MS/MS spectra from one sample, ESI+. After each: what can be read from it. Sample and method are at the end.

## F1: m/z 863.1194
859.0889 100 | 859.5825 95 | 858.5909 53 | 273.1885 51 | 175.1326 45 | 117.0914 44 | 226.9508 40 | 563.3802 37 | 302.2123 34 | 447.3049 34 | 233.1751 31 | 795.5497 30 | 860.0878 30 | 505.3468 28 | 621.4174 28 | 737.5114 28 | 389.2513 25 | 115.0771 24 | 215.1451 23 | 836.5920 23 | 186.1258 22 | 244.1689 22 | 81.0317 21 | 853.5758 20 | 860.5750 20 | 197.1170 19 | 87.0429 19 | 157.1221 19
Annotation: By mass alone: 117.0914 C6H13O2+. Formula: undetermined. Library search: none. Retention 549 s.

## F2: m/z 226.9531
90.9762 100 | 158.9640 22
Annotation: Reads as salt cluster ion (C3HO4F3Na3+). (p = 0.97). Retention 557 s.

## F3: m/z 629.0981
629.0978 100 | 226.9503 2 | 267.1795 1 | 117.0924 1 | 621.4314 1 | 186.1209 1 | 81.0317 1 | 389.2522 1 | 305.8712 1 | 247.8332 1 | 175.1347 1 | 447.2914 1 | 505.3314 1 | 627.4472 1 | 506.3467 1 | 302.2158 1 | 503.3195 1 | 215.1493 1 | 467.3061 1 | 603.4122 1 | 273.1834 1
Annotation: Likely inorganic or metal-containing ion. This scan alone may not settle the call. (p = 0.75). Retention 572 s.

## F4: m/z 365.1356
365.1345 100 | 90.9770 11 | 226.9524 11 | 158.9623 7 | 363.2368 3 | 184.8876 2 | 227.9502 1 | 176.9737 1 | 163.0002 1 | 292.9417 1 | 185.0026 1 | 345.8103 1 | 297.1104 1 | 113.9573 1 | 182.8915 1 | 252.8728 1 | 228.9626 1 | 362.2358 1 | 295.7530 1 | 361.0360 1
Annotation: Best ion formula, uncertain: C20H22NaO5+. This scan alone may not settle the call. Retention 567 s.

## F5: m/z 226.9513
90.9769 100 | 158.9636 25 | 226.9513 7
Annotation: Reads as salt cluster ion (C3HO4F3Na3+). (p = 0.97). Retention 569 s.

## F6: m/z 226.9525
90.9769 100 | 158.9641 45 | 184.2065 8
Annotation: Reads as salt cluster ion (C3H3O6Na4+). (p = 0.97). Retention 559 s.

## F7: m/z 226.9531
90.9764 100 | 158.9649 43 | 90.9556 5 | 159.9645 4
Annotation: Reads as salt cluster ion (C3HO4F3Na3+). (p = 0.97). Retention 578 s.

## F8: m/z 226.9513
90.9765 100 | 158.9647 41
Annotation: Reads as salt cluster ion (C3H3O6Na4+). (p = 0.97). Retention 560 s.

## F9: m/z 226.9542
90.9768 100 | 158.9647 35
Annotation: Reads as salt cluster ion (C3HO4F3Na3+). (p = 0.97). Retention 572 s.

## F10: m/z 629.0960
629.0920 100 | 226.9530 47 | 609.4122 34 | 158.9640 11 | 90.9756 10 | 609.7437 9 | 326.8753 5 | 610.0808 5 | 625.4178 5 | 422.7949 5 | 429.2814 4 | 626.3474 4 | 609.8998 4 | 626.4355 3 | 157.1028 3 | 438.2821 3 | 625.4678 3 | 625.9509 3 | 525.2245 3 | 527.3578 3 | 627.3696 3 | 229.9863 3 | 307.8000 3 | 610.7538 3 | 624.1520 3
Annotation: Likely inorganic or metal-containing ion. This scan alone may not settle the call. (p = 0.75). Retention 565 s.

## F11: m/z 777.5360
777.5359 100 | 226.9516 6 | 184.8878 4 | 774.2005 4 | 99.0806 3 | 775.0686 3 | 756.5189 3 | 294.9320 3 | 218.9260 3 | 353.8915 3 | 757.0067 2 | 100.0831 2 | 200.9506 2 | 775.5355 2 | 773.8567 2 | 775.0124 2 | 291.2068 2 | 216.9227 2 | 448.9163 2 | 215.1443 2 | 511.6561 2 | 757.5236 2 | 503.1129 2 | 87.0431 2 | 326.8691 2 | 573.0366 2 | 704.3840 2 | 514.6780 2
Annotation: By mass alone: 99.0806 C6H11O+, 87.0431 C4H7O2+. Formula: undetermined. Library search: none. Retention 555 s.

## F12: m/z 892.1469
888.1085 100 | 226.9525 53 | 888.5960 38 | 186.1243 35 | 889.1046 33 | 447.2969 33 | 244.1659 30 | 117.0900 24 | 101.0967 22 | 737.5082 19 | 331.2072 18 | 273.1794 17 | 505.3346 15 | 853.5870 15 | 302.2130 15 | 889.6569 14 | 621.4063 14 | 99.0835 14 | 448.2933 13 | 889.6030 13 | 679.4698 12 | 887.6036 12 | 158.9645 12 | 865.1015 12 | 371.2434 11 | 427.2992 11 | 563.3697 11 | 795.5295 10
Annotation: By mass alone: 101.0967 C6H13O+. Formula: undetermined. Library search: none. Retention 563 s.

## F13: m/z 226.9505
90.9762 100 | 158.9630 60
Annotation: Reads as salt cluster ion (C3HO4F3Na3+). This scan alone may not settle the call. (p = 0.92). Retention 565 s.

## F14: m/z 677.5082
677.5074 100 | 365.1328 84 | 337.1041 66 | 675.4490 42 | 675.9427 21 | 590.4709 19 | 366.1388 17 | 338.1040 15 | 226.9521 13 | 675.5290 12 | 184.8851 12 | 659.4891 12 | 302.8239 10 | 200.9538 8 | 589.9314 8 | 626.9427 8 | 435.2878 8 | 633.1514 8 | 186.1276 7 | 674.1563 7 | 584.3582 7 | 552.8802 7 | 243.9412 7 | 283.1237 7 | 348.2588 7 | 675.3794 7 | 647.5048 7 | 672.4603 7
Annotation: Best ion formula, uncertain: C37H70N2NaO7+. This scan alone may not settle the call. Retention 561 s.

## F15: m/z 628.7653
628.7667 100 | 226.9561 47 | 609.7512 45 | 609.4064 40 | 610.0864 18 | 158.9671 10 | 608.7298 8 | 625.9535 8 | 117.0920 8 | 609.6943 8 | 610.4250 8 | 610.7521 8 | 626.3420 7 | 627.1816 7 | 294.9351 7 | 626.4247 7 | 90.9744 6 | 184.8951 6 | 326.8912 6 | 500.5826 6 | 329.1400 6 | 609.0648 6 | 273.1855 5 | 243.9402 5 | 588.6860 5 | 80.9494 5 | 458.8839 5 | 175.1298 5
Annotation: Likely inorganic or metal-containing ion. (p = 0.65). Retention 564 s.

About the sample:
Organism or sample type: Homo sapiens
Mass spectrometer: maXis
Preparation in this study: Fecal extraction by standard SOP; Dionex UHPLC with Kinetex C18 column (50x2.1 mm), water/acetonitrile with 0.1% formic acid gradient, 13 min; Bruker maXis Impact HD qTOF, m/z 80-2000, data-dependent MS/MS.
Material: feces
Dataset: Danone fermentation study
MassIVE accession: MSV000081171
